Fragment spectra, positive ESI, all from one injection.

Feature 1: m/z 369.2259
55.0549[9.16] C4H7+|67.0548[10.65] C5H7+|79.0547[7.90] C6H7+|81.0703[19.73] C6H9+|91.0545[7.51] C7H7+|93.0702[14.20] C7H9+|95.0858[21.13] C7H11+|105.0702[12.70] C8H9+|107.0857[14.61] C8H11+|109.1013[12.17] C8H13+|119.0856[12.51] C9H11+|121.1012[7.97] C9H13+|133.1012[10.76] C10H13+|135.1168[8.92] C10H15+|145.1011[10.52] C11H13+|147.1167[14.29] C11H15+|157.1012[9.04] C12H13+|159.1164[8.81] C12H15+|161.1323[9.51] C12H17+|335.2364[7.24]|353.2464[35.45]|369.2234[100.00] C18H34NaO6+ precursor
Annotation: Ion formula probably C18H34NaO6+. This scan alone may not settle the call. RT 155 s.

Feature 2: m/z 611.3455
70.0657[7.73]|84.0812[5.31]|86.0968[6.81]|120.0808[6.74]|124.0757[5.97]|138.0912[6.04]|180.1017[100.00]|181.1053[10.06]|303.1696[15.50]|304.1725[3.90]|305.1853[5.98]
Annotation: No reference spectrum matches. No formula scored well. Fragments with one fitting formula: 120.0808 C8H10N+, 86.0968 C5H12N+, 84.0812 C5H10N+, 70.0657 C4H8N+. RT 154 s.

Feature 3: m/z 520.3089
70.0657[14.00] C4H8N+|72.0813[6.00] C4H10N+|81.0704[4.06] C6H9+|84.0448[3.41] C4H6NO+|84.0812[8.81] C5H10N+|86.0968[9.33] C5H12N+|93.0702[3.51] C7H9+|104.1073[3.27] C5H14NO+|105.0701[3.93] C8H9+|107.0856[3.63] C8H11+|119.0857[3.42] C9H11+|120.0807[4.07] C8H10N+|129.1025[3.64]|133.1012[3.25] C10H13+|145.1010[3.00] C11H13+|148.0038[6.55]|184.0731[3.20] C10H11NNaO+|289.1765[6.53]|357.2393[6.82] C21H34NaO3+|456.3077[35.96] C26H43NNaO4+ (loss of CH4OS)|457.3113[9.14]|520.3066[100.00] C27H47NNaO5S+ precursor
Annotation: Ion formula probably C27H47NNaO5S+. This scan alone may not settle the call. RT 154 s.

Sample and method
Sample origin: Mus musculus
MS platform: Q Exactive Plus
Sample metadata: intestine segment position: A; time: 10 days of treatment; material: large intestine tissue; treatment: carnitine; health: acute Chagas disease (T. cruzi infected)
Title: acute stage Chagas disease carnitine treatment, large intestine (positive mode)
